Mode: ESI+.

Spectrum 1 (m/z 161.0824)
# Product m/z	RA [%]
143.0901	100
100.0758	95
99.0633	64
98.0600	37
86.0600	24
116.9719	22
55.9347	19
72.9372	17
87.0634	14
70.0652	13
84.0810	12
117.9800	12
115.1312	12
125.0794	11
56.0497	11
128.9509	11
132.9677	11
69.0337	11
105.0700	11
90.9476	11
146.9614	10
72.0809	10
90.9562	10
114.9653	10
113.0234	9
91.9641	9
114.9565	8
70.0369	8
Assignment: The ion is C8H9N4+. This scan alone may not settle the call. Much of the strong signal is not assigned to this ion. Retention time: 1.0 min.

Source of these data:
Organism: Mus musculus
Acquired on: Q Exactive
Study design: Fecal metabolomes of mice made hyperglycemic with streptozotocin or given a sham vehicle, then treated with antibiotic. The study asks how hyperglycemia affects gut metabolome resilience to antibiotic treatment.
Strain: C57BL/6J
Method: Q Exactive
Material: feces
Study: Hyperglycemic Gut Antibiotic Resilience
Keywords: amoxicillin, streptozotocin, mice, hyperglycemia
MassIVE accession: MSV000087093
